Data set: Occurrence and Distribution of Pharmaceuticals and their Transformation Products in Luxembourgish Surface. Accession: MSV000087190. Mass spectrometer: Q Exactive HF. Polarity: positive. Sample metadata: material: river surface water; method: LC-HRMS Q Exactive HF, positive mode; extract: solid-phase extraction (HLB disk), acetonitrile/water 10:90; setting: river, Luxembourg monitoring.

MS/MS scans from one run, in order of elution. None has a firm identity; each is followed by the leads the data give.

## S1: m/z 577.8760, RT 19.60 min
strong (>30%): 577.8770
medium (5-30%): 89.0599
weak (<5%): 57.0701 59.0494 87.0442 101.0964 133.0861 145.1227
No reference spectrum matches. No formula scored well. By mass alone: 145.1227 C8H17O2+, 133.0861 C6H13O3+, 101.0964 C6H13O+, 89.0599 C4H9O2+, 87.0442 C4H7O2+, 59.0494 C3H7O+, 57.0701 C4H9+.

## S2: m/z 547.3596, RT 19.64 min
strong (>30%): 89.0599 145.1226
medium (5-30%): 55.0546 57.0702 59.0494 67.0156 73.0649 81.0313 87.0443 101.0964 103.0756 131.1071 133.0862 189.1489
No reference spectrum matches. Tentative formulas, best first: C30H52NaO7+ 0.19. By mass alone: 145.1226 C8H17O2+, 133.0862 C6H13O3+, 131.1071 C7H15O2+, 103.0756 C5H11O2+, 101.0964 C6H13O+, 89.0599 C4H9O2+, 87.0443 C4H7O2+, 73.0649 C4H9O+, 59.0494 C3H7O+, 57.0702 C4H9+, 55.0546 C4H7+.

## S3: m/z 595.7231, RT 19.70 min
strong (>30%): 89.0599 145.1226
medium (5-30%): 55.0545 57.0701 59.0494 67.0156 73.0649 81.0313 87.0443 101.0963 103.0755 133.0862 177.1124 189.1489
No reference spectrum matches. No formula scored well. By mass alone: 145.1226 C8H17O2+, 133.0862 C6H13O3+, 103.0755 C5H11O2+, 101.0963 C6H13O+, 89.0599 C4H9O2+, 87.0443 C4H7O2+, 73.0649 C4H9O+, 59.0494 C3H7O+, 57.0701 C4H9+, 55.0545 C4H7+.

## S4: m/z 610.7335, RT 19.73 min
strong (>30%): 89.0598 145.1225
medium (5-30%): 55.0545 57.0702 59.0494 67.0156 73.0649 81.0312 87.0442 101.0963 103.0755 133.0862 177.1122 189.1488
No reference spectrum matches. No formula scored well. By mass alone: 133.0862 C6H13O3+, 103.0755 C5H11O2+, 101.0963 C6H13O+, 89.0598 C4H9O2+, 87.0442 C4H7O2+, 73.0649 C4H9O+, 59.0494 C3H7O+, 57.0702 C4H9+, 55.0545 C4H7+.

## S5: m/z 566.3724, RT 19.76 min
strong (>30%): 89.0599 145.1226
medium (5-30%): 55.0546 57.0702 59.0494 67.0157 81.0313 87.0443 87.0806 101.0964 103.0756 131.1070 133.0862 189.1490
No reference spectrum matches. No formula scored well. By mass alone: 145.1226 C8H17O2+, 133.0862 C6H13O3+, 131.1070 C7H15O2+, 103.0756 C5H11O2+, 101.0964 C6H13O+, 89.0599 C4H9O2+, 87.0806 C5H11O+, 87.0443 C4H7O2+, 59.0494 C3H7O+, 57.0702 C4H9+, 55.0546 C4H7+.

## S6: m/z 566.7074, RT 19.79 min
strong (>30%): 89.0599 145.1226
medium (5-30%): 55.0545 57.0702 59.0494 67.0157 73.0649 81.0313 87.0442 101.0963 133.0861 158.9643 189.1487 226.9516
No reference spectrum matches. No formula scored well. By mass alone: 145.1226 C8H17O2+, 133.0861 C6H13O3+, 101.0963 C6H13O+, 89.0599 C4H9O2+, 87.0442 C4H7O2+, 59.0494 C3H7O+, 57.0702 C4H9+, 55.0545 C4H7+.

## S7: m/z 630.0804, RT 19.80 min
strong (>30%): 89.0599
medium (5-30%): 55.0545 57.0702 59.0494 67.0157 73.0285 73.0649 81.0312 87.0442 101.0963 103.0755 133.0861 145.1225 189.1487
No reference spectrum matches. No formula scored well. By mass alone: 145.1225 C8H17O2+, 103.0755 C5H11O2+, 101.0963 C6H13O+, 89.0599 C4H9O2+, 87.0442 C4H7O2+, 73.0649 C4H9O+, 73.0285 C3H5O2+, 59.0494 C3H7O+, 57.0702 C4H9+, 55.0545 C4H7+.

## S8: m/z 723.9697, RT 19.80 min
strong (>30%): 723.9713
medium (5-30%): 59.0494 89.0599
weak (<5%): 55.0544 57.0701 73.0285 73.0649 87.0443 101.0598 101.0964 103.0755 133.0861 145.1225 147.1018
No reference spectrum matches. No formula scored well. By mass alone: 103.0755 C5H11O2+, 101.0964 C6H13O+, 89.0599 C4H9O2+, 87.0443 C4H7O2+, 59.0494 C3H7O+, 57.0701 C4H9+, 55.0544 C4H7+.

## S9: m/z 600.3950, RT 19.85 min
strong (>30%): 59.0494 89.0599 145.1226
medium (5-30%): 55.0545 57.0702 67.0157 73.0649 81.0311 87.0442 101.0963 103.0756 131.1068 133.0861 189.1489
Best ion formula, uncertain: C28H58NO12+. Estimated probability 0.57.
Peak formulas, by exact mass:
- m/z 189.1489 C10H21O3+
- m/z 145.1226 C8H17O2+
- m/z 133.0861 C6H13O3+
- m/z 131.1068 C7H15O2+
- m/z 103.0756 C5H11O2+
- m/z 101.0963 C6H13O+
- m/z 89.0599 C4H9O2+
- m/z 87.0442 C4H7O2+
- m/z 73.0649 C4H9O+
- m/z 59.0494 C3H7O+
- m/z 57.0702 C4H9+
- m/z 55.0545 C4H7+

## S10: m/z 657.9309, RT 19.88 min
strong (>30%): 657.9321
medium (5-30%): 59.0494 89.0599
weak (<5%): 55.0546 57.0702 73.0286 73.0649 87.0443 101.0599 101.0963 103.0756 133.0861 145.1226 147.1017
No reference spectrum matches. No formula scored well. By mass alone: 145.1226 C8H17O2+, 133.0861 C6H13O3+, 103.0756 C5H11O2+, 101.0963 C6H13O+, 101.0599 C5H9O2+, 89.0599 C4H9O2+, 87.0443 C4H7O2+, 73.0286 C3H5O2+, 59.0494 C3H7O+, 57.0702 C4H9+, 55.0546 C4H7+.

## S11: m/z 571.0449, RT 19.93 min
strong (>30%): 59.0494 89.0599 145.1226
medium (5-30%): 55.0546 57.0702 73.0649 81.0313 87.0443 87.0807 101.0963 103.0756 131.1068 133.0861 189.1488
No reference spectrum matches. No formula scored well. By mass alone: 145.1226 C8H17O2+, 133.0861 C6H13O3+, 103.0756 C5H11O2+, 101.0963 C6H13O+, 89.0599 C4H9O2+, 87.0807 C5H11O+, 87.0443 C4H7O2+, 73.0649 C4H9O+, 59.0494 C3H7O+, 57.0702 C4H9+, 55.0546 C4H7+.

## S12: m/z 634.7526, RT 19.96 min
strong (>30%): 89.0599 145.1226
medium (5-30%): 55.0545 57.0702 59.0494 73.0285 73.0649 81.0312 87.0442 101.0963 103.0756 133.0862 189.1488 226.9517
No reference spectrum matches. No formula scored well. By mass alone: 145.1226 C8H17O2+, 133.0862 C6H13O3+, 103.0756 C5H11O2+, 101.0963 C6H13O+, 89.0599 C4H9O2+, 87.0442 C4H7O2+, 73.0649 C4H9O+, 73.0285 C3H5O2+, 59.0494 C3H7O+, 57.0702 C4H9+, 55.0545 C4H7+.

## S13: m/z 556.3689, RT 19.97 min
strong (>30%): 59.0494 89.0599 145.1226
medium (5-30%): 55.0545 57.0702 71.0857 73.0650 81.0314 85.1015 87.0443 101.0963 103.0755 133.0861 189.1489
Best ion formula, uncertain: C26H54NO11+. The call may need more than this one scan. Estimated probability 0.67.
Peak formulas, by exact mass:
- m/z 189.1489 C10H21O3+
- m/z 145.1226 C8H17O2+
- m/z 133.0861 C6H13O3+
- m/z 103.0755 C5H11O2+
- m/z 101.0963 C6H13O+
- m/z 89.0599 C4H9O2+
- m/z 87.0443 C4H7O2+
- m/z 85.1015 C6H13+
- m/z 73.0650 C4H9O+
- m/z 71.0857 C5H11+
- m/z 59.0494 C3H7O+
- m/z 57.0702 C4H9+
- m/z 55.0545 C4H7+
Possible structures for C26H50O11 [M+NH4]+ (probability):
- 34% CCCCCCCCCC(=O)OCCOCCOCCOCCOCCOCCOCCOCC(=O)O
- 66% other

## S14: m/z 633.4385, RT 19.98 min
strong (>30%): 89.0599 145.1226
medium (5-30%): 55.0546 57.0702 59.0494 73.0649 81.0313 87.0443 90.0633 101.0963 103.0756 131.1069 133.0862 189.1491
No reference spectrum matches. Tentative formulas, best first: C37H61O8+ 0.17. By mass alone: 145.1226 C8H17O2+, 133.0862 C6H13O3+, 131.1069 C7H15O2+, 103.0756 C5H11O2+, 101.0963 C6H13O+, 89.0599 C4H9O2+, 87.0443 C4H7O2+, 73.0649 C4H9O+, 59.0494 C3H7O+, 57.0702 C4H9+, 55.0546 C4H7+.

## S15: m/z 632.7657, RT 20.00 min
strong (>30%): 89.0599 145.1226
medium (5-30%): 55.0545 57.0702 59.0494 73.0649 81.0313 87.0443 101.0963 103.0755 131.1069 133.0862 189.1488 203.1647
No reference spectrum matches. No formula scored well. By mass alone: 145.1226 C8H17O2+, 133.0862 C6H13O3+, 131.1069 C7H15O2+, 103.0755 C5H11O2+, 101.0963 C6H13O+, 89.0599 C4H9O2+, 87.0443 C4H7O2+, 73.0649 C4H9O+, 59.0494 C3H7O+, 57.0702 C4H9+, 55.0545 C4H7+.

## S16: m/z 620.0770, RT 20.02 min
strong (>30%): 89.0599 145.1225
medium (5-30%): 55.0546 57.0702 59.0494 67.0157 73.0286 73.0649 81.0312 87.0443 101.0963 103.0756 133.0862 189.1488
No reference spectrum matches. No formula scored well. By mass alone: 145.1225 C8H17O2+, 133.0862 C6H13O3+, 103.0756 C5H11O2+, 101.0963 C6H13O+, 89.0599 C4H9O2+, 87.0443 C4H7O2+, 73.0649 C4H9O+, 73.0286 C3H5O2+, 59.0494 C3H7O+, 57.0702 C4H9+, 55.0546 C4H7+.

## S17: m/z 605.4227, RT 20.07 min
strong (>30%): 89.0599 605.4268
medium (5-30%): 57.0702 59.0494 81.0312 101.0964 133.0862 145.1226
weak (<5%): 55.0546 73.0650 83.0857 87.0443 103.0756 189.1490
Tentatively Polidocanol, CCCCCCCCCCCCOCCOCCOCCOCCOCCOCCOCCOCCOCCO or a related isomer (C30H62O10, [M+Na]+). Another ion of the same compound would help confirm this. Estimated probability 0.63.
Peak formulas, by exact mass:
- m/z 605.4268 C30H62NaO10+ (precursor)
- m/z 189.1490 C10H21O3+
- m/z 145.1226 C8H17O2+
- m/z 133.0862 C6H13O3+
- m/z 103.0756 C5H11O2+
- m/z 101.0964 C6H13O+
- m/z 89.0599 C4H9O2+
- m/z 87.0443 C4H7O2+
- m/z 83.0857 C6H11+
- m/z 81.0312 C3H6NaO+
- m/z 73.0650 C4H9O+
- m/z 59.0494 C3H7O+
- m/z 57.0702 C4H9+
- m/z 55.0546 C4H7+

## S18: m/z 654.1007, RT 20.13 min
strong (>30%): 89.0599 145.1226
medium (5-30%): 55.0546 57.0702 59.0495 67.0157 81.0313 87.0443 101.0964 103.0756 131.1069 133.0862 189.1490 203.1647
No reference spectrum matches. No formula scored well. By mass alone: 145.1226 C8H17O2+, 133.0862 C6H13O3+, 131.1069 C7H15O2+, 103.0756 C5H11O2+, 101.0964 C6H13O+, 89.0599 C4H9O2+, 87.0443 C4H7O2+, 59.0495 C3H7O+, 57.0702 C4H9+, 55.0546 C4H7+.

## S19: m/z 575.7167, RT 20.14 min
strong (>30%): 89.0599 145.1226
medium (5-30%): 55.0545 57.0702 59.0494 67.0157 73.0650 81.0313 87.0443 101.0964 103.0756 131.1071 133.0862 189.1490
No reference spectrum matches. No formula scored well. By mass alone: 145.1226 C8H17O2+, 133.0862 C6H13O3+, 131.1071 C7H15O2+, 103.0756 C5H11O2+, 101.0964 C6H13O+, 89.0599 C4H9O2+, 87.0443 C4H7O2+, 73.0650 C4H9O+, 59.0494 C3H7O+, 57.0702 C4H9+, 55.0545 C4H7+.

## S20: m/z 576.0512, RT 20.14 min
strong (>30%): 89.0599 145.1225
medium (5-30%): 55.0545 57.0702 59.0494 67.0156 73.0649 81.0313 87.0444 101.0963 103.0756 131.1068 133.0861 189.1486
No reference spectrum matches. No formula scored well. By mass alone: 145.1225 C8H17O2+, 103.0756 C5H11O2+, 101.0963 C6H13O+, 89.0599 C4H9O2+, 87.0444 C4H7O2+, 73.0649 C4H9O+, 59.0494 C3H7O+, 57.0702 C4H9+, 55.0545 C4H7+.

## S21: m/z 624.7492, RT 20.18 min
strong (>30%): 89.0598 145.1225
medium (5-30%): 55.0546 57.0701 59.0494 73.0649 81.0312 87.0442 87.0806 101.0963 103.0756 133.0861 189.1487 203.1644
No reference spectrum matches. No formula scored well. By mass alone: 103.0756 C5H11O2+, 101.0963 C6H13O+, 89.0598 C4H9O2+, 87.0806 C5H11O+, 87.0442 C4H7O2+, 73.0649 C4H9O+, 59.0494 C3H7O+, 57.0701 C4H9+, 55.0546 C4H7+.

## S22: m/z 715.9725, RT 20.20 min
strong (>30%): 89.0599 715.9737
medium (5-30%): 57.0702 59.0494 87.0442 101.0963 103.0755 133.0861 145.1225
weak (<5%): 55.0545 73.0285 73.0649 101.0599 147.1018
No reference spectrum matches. No formula scored well. By mass alone: 145.1225 C8H17O2+, 103.0755 C5H11O2+, 101.0963 C6H13O+, 101.0599 C5H9O2+, 89.0599 C4H9O2+, 87.0442 C4H7O2+, 73.0285 C3H5O2+, 59.0494 C3H7O+, 57.0702 C4H9+, 55.0545 C4H7+.

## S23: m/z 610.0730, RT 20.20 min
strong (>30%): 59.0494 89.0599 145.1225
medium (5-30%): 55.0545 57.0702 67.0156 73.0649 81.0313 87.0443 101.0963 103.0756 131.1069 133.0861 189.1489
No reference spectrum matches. No formula scored well. By mass alone: 133.0861 C6H13O3+, 131.1069 C7H15O2+, 103.0756 C5H11O2+, 101.0963 C6H13O+, 89.0599 C4H9O2+, 87.0443 C4H7O2+, 73.0649 C4H9O+, 59.0494 C3H7O+, 57.0702 C4H9+, 55.0545 C4H7+.

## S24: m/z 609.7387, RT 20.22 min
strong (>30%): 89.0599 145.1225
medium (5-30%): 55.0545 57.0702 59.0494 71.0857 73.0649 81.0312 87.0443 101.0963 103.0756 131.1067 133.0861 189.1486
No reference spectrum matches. No formula scored well. By mass alone: 145.1225 C8H17O2+, 103.0756 C5H11O2+, 101.0963 C6H13O+, 89.0599 C4H9O2+, 87.0443 C4H7O2+, 73.0649 C4H9O+, 71.0857 C5H11+, 59.0494 C3H7O+, 57.0702 C4H9+, 55.0545 C4H7+.

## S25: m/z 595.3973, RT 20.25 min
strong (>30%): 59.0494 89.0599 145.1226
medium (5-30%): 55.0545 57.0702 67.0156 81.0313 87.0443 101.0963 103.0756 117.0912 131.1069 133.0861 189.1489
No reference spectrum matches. Tentative formulas, best first: C32H55N2O8+ 0.13. By mass alone: 145.1226 C8H17O2+, 133.0861 C6H13O3+, 131.1069 C7H15O2+, 117.0912 C6H13O2+, 103.0756 C5H11O2+, 101.0963 C6H13O+, 89.0599 C4H9O2+, 87.0443 C4H7O2+, 59.0494 C3H7O+, 57.0702 C4H9+, 55.0545 C4H7+.

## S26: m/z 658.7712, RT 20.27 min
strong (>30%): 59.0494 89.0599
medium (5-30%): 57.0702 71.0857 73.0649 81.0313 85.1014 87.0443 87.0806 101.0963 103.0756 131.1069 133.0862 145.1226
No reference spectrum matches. No formula scored well. By mass alone: 145.1226 C8H17O2+, 133.0862 C6H13O3+, 131.1069 C7H15O2+, 103.0756 C5H11O2+, 101.0963 C6H13O+, 89.0599 C4H9O2+, 87.0806 C5H11O+, 87.0443 C4H7O2+, 85.1014 C6H13+, 73.0649 C4H9O+, 71.0857 C5H11+, 59.0494 C3H7O+, 57.0702 C4H9+.

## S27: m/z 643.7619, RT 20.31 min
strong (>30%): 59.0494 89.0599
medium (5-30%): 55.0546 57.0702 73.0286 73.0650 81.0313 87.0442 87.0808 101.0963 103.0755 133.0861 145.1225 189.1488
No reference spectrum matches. No formula scored well. By mass alone: 145.1225 C8H17O2+, 133.0861 C6H13O3+, 101.0963 C6H13O+, 89.0599 C4H9O2+, 87.0808 C5H11O+, 87.0442 C4H7O2+, 73.0650 C4H9O+, 73.0286 C3H5O2+, 59.0494 C3H7O+, 57.0702 C4H9+, 55.0546 C4H7+.

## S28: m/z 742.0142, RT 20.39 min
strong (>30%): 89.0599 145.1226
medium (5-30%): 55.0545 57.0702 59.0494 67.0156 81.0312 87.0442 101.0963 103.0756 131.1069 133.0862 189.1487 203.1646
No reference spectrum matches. No formula scored well. By mass alone: 145.1226 C8H17O2+, 133.0862 C6H13O3+, 131.1069 C7H15O2+, 103.0756 C5H11O2+, 101.0963 C6H13O+, 89.0599 C4H9O2+, 87.0442 C4H7O2+, 59.0494 C3H7O+, 57.0702 C4H9+, 55.0545 C4H7+.

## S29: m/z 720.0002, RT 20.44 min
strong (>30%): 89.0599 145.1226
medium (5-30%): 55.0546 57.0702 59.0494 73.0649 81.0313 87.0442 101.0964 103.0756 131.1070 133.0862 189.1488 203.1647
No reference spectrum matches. No formula scored well. By mass alone: 145.1226 C8H17O2+, 133.0862 C6H13O3+, 131.1070 C7H15O2+, 103.0756 C5H11O2+, 101.0964 C6H13O+, 89.0599 C4H9O2+, 87.0442 C4H7O2+, 73.0649 C4H9O+, 59.0494 C3H7O+, 57.0702 C4H9+, 55.0546 C4H7+.
